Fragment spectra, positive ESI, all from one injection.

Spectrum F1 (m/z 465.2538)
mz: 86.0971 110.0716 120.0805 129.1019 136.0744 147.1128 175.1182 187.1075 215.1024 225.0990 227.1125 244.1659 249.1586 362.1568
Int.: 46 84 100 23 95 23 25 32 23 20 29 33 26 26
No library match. No confident formula. By mass alone: 147.1128 C6H15N2O2+. Elutes at 3.1 min.

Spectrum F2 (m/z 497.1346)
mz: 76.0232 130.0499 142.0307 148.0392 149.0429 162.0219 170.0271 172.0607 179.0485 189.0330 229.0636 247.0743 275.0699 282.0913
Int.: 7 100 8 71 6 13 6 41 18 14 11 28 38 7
Ion C20H25N4O9S+, likely [M+H]+ of C20H24N4O9S; structure open. (p = 0.81). Elutes at 3.0 min.
Peaks:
  130.0499 C5H8NO3+
  148.0392 C8H6NO2+
  162.0219 C5H8NO3S+
  170.0271 C7H8NO2S+
  172.0607 C7H10NO4+
Possible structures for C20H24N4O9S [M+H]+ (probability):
  CC(=O)NC(CCC(=O)NC(CSC(=O)c1ccccc1NC=O)C(=O)NCC(=O)O)C(=O)O (in silico) (10%)
  not listed (90%)

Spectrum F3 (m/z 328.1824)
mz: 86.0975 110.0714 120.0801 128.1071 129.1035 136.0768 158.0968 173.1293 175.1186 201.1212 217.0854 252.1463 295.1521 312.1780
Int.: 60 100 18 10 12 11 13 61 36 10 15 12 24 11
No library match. No confident formula. By mass alone: 158.0968 C11H12N+, 128.1071 C7H14NO+. Elutes at 3.2 min.

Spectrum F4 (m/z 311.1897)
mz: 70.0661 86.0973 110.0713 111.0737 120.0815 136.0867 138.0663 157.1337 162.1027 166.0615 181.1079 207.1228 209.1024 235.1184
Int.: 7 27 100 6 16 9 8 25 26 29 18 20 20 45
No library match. No confident formula. By mass alone: 157.1337 C8H17N2O+, 136.0867 C7H10N3+. Elutes at 3.0 min.

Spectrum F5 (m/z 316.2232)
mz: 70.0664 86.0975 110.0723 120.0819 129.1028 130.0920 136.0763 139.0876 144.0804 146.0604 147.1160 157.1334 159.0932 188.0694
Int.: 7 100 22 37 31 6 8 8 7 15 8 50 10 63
Best ion formula, uncertain: C15H30N3O4+. This scan alone may not settle the call. Elutes at 3.0 min.

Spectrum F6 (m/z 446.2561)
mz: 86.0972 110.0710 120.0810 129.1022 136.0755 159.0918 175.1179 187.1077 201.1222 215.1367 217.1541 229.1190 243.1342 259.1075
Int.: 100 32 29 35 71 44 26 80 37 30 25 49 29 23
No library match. No confident formula. By mass alone: 159.0918 C10H11N2+, 136.0755 C8H10NO+, 110.0710 C5H8N3+. Elutes at 3.0 min.

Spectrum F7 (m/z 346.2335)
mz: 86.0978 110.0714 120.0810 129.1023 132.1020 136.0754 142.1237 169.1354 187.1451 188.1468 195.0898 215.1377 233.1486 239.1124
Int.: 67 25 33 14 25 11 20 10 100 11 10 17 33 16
Ion formula C16H32N3O5+; adduct and structure open. This ion alone may not settle the call. Elutes at 3.1 min.

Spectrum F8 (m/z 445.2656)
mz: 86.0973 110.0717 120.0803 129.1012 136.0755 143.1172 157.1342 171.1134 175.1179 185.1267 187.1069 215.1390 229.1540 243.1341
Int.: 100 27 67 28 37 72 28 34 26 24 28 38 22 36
Ion C20H37N4O7+, likely [M+H]+ of C20H36N4O7; structure open. (p = 0.80). Elutes at 3.0 min.
Peaks:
  110.0717 C5H8N3+
  136.0755 C8H10NO+
  143.1172 C7H15N2O+
  171.1134 C8H15N2O2+
  175.1179 C6H15N4O2+
  187.1069 C8H15N2O3+
  215.1390 C10H19N2O3+
  229.1540 C11H21N2O3+
  243.1341 C11H19N2O4+

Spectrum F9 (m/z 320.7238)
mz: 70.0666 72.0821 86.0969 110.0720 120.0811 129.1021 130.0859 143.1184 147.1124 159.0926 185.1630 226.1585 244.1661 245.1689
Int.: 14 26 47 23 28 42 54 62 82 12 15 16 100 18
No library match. No confident formula. By mass alone: 86.0969 C5H12N+. Elutes at 3.0 min.

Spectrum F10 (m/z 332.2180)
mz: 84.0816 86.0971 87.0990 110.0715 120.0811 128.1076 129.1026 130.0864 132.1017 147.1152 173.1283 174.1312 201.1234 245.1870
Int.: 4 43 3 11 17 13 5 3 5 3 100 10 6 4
[M+H]+ of C15H29N3O5; a weak lead is Ser-Ile-Leu, CCC(C)C(NC(=O)C(N)CO)C(=O)NC(CC(C)C)C(=O)O or something close to it. Class: Carboxylic acids and derivatives. (p = 0.51). Elutes at 3.1 min.
Peaks:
  86.0971 C5H12N+
  110.0715 C5H8N3+
  128.1076 C7H14NO+
  132.1017 C6H14NO2+
  173.1283 C8H17N2O2+
  201.1234 C9H17N2O3+
Possible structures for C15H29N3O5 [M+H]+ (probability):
  Ser-Ile-Ile, CCC(C)C(NC(=O)C(NC(=O)C(N)CO)C(C)CC)C(=O)O (16%)
  Ser-Ile-Leu, CCC(C)C(NC(=O)C(N)CO)C(=O)NC(CC(C)C)C(=O)O (10%)
  Ser-Leu-Leu, CC(C)CC(NC(=O)C(CC(C)C)NC(=O)C(N)CO)C(=O)O (4%)
  Ser-Leu-Ile, CCC(C)C(NC(=O)C(CC(C)C)NC(=O)C(N)CO)C(=O)O (4%)
  not listed (66%)

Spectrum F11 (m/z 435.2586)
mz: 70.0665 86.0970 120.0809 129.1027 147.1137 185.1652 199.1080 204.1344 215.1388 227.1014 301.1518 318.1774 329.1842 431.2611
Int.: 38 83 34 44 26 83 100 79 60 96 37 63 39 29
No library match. No confident formula. Elutes at 3.0 min.

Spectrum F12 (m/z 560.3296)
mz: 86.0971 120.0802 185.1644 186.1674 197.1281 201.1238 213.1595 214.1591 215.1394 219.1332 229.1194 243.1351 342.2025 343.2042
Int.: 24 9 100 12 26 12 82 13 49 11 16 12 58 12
[M+H]+ of C25H45N5O9; a weak lead is CCC(C)C(NC(=O)C(NC(=O)C(CC(C)C)NC(=O)C(N)CCC(=O)O)C(C)C)C(=O)NC(CO)C(=O)O or something close to it. (p = 0.52). Elutes at 3.0 min.
Peaks:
  86.0971 C5H12N+
  185.1644 C10H21N2O+
  197.1281 C10H17N2O2+
  201.1238 C9H17N2O3+
  213.1595 C11H21N2O2+
  214.1591 C15H20N+
  215.1394 C10H19N2O3+
  219.1332 C9H19N2O4+
  243.1351 C14H17N3O+•
  342.2025 C16H28N3O5+

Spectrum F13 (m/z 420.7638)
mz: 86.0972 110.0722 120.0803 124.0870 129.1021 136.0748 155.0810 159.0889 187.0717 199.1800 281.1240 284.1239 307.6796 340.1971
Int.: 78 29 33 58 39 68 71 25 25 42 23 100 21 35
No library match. No confident formula. By mass alone: 155.0810 C7H11N2O2+. Elutes at 3.1 min.

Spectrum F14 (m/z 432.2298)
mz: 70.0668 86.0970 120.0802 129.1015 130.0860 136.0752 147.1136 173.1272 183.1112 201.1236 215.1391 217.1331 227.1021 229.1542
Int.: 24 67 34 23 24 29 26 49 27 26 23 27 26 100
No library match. No confident formula. By mass alone: 130.0860 C6H12NO2+. Elutes at 2.9 min.

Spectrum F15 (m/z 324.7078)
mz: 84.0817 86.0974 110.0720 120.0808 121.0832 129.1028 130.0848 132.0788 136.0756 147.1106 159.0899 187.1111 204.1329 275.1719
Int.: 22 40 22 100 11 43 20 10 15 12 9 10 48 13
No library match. No confident formula. Elutes at 3.1 min.

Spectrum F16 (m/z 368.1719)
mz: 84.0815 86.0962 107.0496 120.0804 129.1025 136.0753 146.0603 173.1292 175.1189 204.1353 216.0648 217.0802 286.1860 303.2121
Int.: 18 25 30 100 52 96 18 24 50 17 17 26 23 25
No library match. No confident formula. By mass alone: 136.0753 C8H10NO+, 107.0496 C7H7O+, 86.0962 C5H12N+. Elutes at 3.0 min.

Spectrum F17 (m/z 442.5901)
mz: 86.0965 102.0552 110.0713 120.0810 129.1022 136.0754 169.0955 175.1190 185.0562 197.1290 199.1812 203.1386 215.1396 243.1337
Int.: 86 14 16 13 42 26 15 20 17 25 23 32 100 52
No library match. No confident formula. By mass alone: 136.0754 C8H10NO+, 102.0552 C4H8NO2+, 86.0965 C5H12N+. Elutes at 3.0 min.

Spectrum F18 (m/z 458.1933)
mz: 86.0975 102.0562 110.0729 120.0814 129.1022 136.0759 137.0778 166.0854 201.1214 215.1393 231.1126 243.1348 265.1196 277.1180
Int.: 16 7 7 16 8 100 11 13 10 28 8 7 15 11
[M+H]+ of C23H27N3O7; a weak lead is Tyr-Glu-Phe, NC(Cc1ccc(O)cc1)C(=O)NC(CCC(=O)O)C(=O)NC(Cc1ccccc1)C(=O)O or something close to it. (p = 0.62). Elutes at 3.1 min.
Peaks:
  136.0759 C8H10NO+
  166.0854 C9H12NO2+
  215.1393 C10H19N2O3+
  231.1126 C13H15N2O2+
  265.1196 C16H15N3O+•
  277.1180 C14H17N2O4+
Possible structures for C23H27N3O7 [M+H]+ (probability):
  Tyr-Glu-Phe, NC(Cc1ccc(O)cc1)C(=O)NC(CCC(=O)O)C(=O)NC(Cc1ccccc1)C(=O)O (62%)
  Glu-Tyr-Phe, NC(CCC(=O)O)C(=O)NC(Cc1ccc(O)cc1)C(=O)NC(Cc1ccccc1)C(=O)O (7%)
  not listed (31%)

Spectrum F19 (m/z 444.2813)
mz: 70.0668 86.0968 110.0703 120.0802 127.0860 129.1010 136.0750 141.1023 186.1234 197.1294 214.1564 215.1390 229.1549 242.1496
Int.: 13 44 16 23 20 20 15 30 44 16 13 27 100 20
Ion C20H38N5O6+, likely [M+H]+ of C20H37N5O6; structure open. This scan alone may not settle the call. (p = 0.81). Elutes at 2.9 min.
Peaks:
  86.0968 C5H12N+
  110.0703 C5H8N3+
  127.0860 C6H11N2O+
  136.0750 C8H10NO+
  141.1023 C7H13N2O+
  186.1234 C8H16N3O2+
  215.1390 C10H19N2O3+
  229.1549 C11H21N2O3+
  242.1496 C11H20N3O3+

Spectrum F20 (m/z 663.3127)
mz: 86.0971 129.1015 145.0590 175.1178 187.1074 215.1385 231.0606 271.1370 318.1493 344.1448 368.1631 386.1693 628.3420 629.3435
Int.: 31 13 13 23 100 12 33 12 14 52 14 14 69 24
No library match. No confident formula. Elutes at 3.1 min.

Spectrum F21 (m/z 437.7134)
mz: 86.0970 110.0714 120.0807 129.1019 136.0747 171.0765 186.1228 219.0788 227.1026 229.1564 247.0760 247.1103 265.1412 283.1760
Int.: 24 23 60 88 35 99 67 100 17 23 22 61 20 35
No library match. No confident formula. By mass alone: 86.0970 C5H12N+. Elutes at 2.9 min.

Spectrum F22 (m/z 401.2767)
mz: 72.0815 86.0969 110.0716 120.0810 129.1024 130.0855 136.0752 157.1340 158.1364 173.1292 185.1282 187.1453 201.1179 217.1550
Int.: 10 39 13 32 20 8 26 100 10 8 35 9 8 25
Ion C19H37N4O5+, likely [M+H]+ of C19H36N4O5; structure open. This scan alone may not settle the call. (p = 0.83). Elutes at 3.2 min.
Peaks:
  72.0815 C4H10N+
  86.0969 C5H12N+
  110.0716 C5H8N3+
  130.0855 C6H12NO2+
  136.0752 C8H10NO+
  157.1340 C8H17N2O+
  185.1282 C9H17N2O2+
  217.1550 C10H21N2O3+

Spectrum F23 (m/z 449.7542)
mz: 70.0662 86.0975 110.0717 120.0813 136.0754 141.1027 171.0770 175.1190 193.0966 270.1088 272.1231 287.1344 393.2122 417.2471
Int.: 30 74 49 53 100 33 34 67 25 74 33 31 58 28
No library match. No confident formula. By mass alone: 141.1027 C7H13N2O+, 136.0754 C8H10NO+. Elutes at 3.0 min.

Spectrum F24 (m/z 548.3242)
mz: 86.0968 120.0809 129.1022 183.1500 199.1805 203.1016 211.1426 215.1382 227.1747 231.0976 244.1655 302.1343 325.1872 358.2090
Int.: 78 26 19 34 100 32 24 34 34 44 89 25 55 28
Best ion formula, uncertain: C27H50NO8S+. The call may need more than this one scan. Some main peaks are unassigned, so the spectrum may be mixed. Elutes at 3.1 min.

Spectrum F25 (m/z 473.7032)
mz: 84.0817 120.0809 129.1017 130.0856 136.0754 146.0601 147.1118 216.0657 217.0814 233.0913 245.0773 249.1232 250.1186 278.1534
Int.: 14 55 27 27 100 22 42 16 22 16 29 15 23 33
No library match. No confident formula. By mass alone: 147.1118 C6H15N2O2+, 136.0754 C8H10NO+. Elutes at 3.0 min.

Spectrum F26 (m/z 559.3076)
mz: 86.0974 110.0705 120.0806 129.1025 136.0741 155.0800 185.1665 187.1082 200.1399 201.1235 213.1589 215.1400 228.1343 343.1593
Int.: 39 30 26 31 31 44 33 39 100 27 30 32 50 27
Ion C24H43N6O9+, likely [M+H]+ of C24H42N6O9; structure open. This scan alone may not settle the call. (p = 0.88). Elutes at 3.1 min.
Peaks:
  110.0705 C5H8N3+
  136.0741 C6H8N4+•
  155.0800 C5H9N5O+•
  187.1082 C8H15N2O3+
  201.1235 C9H17N2O3+
  213.1589 C11H21N2O2+
  228.1343 C10H18N3O3+
  343.1593 C14H23N4O6+
Possible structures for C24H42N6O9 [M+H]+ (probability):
  CC(C)CC(NC(=O)C(N)CC(N)=O)C(=O)NC(CC(=O)O)C(=O)NC(C(=O)NC(C(=O)O)C(C)C)C(C)C (in silico) (15%)
  not listed (85%)

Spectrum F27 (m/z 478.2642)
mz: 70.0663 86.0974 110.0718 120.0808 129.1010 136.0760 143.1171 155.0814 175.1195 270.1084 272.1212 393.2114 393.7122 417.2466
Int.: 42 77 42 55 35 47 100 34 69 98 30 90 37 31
Ion C21H37N5NaO6+, likely [M+Na]+ of C21H37N5O6; structure open. This ion alone may not settle the call. (p = 0.81). Elutes at 3.1 min.
Peaks:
  110.0718 C5H8N3+
  136.0760 C8H10NO+
  143.1171 C7H15N2O+
  155.0814 C7H11N2O2+
  272.1212 C9H19N3NaO5+
  417.2466 C20H34N4NaO4+ loss of CH3NO2

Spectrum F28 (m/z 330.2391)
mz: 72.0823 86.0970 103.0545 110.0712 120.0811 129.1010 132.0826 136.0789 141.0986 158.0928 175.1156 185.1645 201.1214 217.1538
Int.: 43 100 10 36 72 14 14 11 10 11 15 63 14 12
Ion C16H32N3O4+, likely [M+H]+ of C16H31N3O4; structure open. (p = 0.76). Elutes at 2.9 min.
Peaks:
  86.0970 C5H12N+
  103.0545 C8H7+
  110.0712 C5H8N3+
  158.0928 C6H12N3O2+
  185.1645 C10H21N2O+
  217.1538 C10H21N2O3+
Possible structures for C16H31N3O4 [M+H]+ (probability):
  Leu-Val-Val, CC(C)CC(N)C(=O)NC(C(=O)NC(C(=O)O)C(C)C)C(C)C (23%)
  Ile-Val-Val, CCC(C)C(N)C(=O)NC(C(=O)NC(C(=O)O)C(C)C)C(C)C (13%)
  Val-Ile-Val, CCC(C)C(NC(=O)C(N)C(C)C)C(=O)NC(C(=O)O)C(C)C (10%)
  Val-Leu-Val, CC(C)CC(NC(=O)C(N)C(C)C)C(=O)NC(C(=O)O)C(C)C (4%)
  not listed (50%)

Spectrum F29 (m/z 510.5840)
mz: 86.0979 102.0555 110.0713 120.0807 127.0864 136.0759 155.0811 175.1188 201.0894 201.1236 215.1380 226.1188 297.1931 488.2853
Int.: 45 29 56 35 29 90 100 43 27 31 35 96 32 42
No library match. No confident formula. By mass alone: 155.0811 C7H11N2O2+, 136.0759 C8H10NO+, 127.0864 C6H11N2O+. Elutes at 3.0 min.

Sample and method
Source: Mus musculus
Mass spectrometer: impact
Sample: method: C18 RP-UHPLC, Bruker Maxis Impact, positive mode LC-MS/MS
